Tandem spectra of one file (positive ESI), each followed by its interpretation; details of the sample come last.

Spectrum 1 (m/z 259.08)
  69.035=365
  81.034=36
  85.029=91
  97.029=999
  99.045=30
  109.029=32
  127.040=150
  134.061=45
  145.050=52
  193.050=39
Small ions: 127.040 C6H7O3+, 97.029 C5H5O2+, 85.029 C4H5O2+, 69.035 C4H5O+. RT = 367 s

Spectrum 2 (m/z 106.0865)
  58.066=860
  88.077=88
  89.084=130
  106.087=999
Small ions: 88.077 C4H10NO+. RT = 367 s

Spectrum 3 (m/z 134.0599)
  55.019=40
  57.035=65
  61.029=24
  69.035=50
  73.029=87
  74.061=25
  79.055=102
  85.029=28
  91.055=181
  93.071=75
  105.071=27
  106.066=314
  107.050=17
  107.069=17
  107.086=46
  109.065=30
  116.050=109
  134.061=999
Small ions: 116.050 C8H6N+, 107.050 C7H7O+, 106.066 C7H8N+, 91.055 C7H7+, 79.055 C6H7+, 73.029 C3H5O2+, 69.035 C4H5O+. Often a marker: 91.055 (benzyl or tropylium); isomers are possible. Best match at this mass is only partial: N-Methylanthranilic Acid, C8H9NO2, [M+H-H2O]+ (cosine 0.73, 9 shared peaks). RT = 367 s

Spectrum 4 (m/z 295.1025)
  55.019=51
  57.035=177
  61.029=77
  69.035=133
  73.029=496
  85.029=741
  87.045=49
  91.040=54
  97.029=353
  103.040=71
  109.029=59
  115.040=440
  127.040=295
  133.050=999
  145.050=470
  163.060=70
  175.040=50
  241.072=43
Small ions: 127.040 C6H7O3+, 115.040 C5H7O3+, 109.029 C6H5O2+, 103.040 C4H7O3+, 97.029 C5H5O2+, 91.040 C3H7O3+, 85.029 C4H5O2+, 73.029 C3H5O2+. RT = 365 s

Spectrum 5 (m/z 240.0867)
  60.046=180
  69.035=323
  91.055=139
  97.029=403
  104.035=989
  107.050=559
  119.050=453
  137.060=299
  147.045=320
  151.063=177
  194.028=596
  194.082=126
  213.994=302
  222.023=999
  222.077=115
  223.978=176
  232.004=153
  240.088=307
Small ions: 107.050 C7H7O+, 104.035 C3H6NO3+, 97.029 C5H5O2+, 91.055 C7H7+. RT = 386 s

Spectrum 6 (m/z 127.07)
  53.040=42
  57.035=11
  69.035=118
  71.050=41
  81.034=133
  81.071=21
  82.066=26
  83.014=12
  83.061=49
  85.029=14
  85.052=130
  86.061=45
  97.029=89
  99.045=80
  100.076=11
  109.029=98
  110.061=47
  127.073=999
Tentative composition C5H8N3O+. What was isolated is the M+1 isotope of that ion. RT = 380 s

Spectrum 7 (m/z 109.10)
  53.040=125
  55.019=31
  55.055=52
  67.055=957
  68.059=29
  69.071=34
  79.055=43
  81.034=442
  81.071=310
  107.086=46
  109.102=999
Not annotated. RT = 361 s

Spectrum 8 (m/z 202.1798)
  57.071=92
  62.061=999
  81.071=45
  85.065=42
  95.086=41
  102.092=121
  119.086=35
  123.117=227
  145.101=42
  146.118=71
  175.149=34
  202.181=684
Small ions: 102.092 C5H12NO+. RT = 376 s

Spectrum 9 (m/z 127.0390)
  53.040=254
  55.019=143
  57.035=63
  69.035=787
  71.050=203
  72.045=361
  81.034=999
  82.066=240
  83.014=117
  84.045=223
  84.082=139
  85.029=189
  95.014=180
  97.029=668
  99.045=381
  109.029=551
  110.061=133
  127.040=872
Small ions: 109.029 C6H5O2+, 99.045 C5H7O2+, 97.029 C5H5O2+, 95.014 C5H3O2+, 85.029 C4H5O2+, 83.014 C4H3O2+, 81.034 C5H5O+, 69.035 C4H5O+. RT = 357 s

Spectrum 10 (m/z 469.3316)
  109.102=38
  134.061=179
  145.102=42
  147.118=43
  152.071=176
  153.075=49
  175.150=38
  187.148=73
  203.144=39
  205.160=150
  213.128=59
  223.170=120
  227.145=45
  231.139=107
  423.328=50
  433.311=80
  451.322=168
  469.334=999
Small ions: 152.071 C8H10NO2+, 147.118 C11H15+, 145.102 C11H13+, 109.102 C8H13+. RT = 363 s

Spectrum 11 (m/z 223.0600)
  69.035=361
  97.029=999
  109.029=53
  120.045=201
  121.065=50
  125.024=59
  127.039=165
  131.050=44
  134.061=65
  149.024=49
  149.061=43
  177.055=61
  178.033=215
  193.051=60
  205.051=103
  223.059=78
Small ions: 127.039 C6H7O3+, 125.024 C6H5O3+, 109.029 C6H5O2+, 97.029 C5H5O2+. RT = 362 s

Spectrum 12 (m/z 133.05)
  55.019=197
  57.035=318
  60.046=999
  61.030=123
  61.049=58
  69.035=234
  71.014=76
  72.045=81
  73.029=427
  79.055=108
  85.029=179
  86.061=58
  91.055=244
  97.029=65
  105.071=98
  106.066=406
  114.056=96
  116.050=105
Small ions: 85.029 C4H5O2+, 79.055 C6H7+, 73.029 C3H5O2+, 72.045 C3H6NO+, 71.014 C3H3O2+, 69.035 C4H5O+. RT = 360 s

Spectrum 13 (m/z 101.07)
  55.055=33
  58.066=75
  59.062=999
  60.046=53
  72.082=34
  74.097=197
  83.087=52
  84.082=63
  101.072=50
Not annotated. RT = 363 s

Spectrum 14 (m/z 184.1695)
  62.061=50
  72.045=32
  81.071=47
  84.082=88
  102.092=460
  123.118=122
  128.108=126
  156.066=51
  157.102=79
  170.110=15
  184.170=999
Small ions: 128.108 C7H14NO+, 123.118 C9H15+, 102.092 C5H12NO+, 84.082 C5H10N+, 81.071 C6H9+, 72.045 C3H6NO+. Often a marker: 84.082 (lysine or pipecolate immonium); isomers are possible. RT = 372 s

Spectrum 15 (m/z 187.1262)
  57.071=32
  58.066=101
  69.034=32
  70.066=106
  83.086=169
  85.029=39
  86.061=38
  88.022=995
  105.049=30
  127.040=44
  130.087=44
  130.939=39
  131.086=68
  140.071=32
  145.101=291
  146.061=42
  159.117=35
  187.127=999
Small ions: 83.086 C6H11+. RT = 382 s

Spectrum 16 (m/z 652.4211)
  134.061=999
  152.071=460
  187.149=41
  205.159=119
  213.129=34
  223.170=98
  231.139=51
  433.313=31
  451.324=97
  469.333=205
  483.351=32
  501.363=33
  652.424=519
Small ions: 152.071 C8H10NO2+. RT = 385 s

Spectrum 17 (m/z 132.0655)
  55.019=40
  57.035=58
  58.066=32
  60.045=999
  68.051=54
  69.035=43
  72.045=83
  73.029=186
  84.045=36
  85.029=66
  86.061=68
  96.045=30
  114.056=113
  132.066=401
Small ions: 114.056 C5H8NO2+, 86.061 C4H8NO+, 85.029 C4H5O2+, 73.029 C3H5O2+, 72.045 C3H6NO+, 68.051 C4H6N+. RT = 356 s

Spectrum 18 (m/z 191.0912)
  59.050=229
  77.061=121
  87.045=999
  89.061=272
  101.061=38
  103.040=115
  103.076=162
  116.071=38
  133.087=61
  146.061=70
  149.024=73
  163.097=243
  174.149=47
Small ions: 133.087 C6H13O3+, 103.076 C5H11O2+, 103.040 C4H7O3+, 89.061 C4H9O2+, 87.045 C4H7O2+, 77.061 C3H9O2+. Often a marker: 89.061 (polyethylene glycol unit); isomers are possible. RT = 384 s

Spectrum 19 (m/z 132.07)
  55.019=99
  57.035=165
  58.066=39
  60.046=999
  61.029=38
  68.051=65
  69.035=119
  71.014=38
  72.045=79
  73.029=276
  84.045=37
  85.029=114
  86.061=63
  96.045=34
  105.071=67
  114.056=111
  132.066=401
Unassigned. RT = 371 s

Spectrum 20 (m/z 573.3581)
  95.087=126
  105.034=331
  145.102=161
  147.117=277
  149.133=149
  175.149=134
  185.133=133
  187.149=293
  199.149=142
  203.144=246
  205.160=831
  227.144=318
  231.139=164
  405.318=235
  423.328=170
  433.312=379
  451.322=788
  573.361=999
Small ions: 149.133 C11H17+, 147.117 C11H15+, 145.102 C11H13+, 95.087 C7H11+. RT = 380 s

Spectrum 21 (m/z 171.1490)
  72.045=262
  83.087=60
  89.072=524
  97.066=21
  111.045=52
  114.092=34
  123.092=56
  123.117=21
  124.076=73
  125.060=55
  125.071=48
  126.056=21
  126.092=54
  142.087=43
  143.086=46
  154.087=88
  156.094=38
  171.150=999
Small ions: 126.092 C7H12NO+, 114.092 C6H12NO+, 89.072 C3H9N2O+, 72.045 C3H6NO+. RT = 373 s

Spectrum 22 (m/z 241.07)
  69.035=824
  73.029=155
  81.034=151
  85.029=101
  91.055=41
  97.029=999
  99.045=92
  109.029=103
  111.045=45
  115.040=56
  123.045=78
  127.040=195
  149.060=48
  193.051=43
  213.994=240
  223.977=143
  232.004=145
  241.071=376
Small ions: 127.040 C6H7O3+, 123.045 C7H7O2+, 115.040 C5H7O3+, 109.029 C6H5O2+, 99.045 C5H7O2+, 97.029 C5H5O2+, 85.029 C4H5O2+, 81.034 C5H5O+, 73.029 C3H5O2+. RT = 368 s

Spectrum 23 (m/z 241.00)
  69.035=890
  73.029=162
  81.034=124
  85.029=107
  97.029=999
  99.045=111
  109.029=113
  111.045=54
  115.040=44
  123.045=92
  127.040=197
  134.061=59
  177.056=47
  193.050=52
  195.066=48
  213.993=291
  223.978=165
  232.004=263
Small ions: 109.029 C6H5O2+, 97.029 C5H5O2+, 85.029 C4H5O2+, 81.034 C5H5O+. RT = 361 s

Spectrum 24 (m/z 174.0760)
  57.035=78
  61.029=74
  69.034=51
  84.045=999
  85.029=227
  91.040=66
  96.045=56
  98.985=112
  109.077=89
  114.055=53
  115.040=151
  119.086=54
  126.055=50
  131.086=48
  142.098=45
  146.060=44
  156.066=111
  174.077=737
Small ions: 156.066 C7H10NO3+, 126.055 C6H8NO2+, 115.040 C5H7O3+, 114.055 C5H8NO2+, 109.077 C6H9N2+, 96.045 C5H6NO+, 91.040 C3H7O3+, 85.029 C4H5O2+, 84.045 C4H6NO+, 69.034 C4H5O+. Often a marker: 84.045 (glutamate or glutamine fragment); isomers are possible. RT = 373 s

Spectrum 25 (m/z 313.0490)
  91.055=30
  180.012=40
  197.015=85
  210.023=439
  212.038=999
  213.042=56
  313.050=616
Unknown. RT = 381 s

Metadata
Sample origin: Solirubrobacter_sp
Acquired on: Q Exactive
Preparation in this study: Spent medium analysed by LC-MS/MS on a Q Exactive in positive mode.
This injection: strain: URHD0082; method: Q Exactive, positive mode, LC-MS/MS; material: spent medium; treatment: bacterial isolate incubation in plant exudates
Study: Avena isolates exudates uptake
Repository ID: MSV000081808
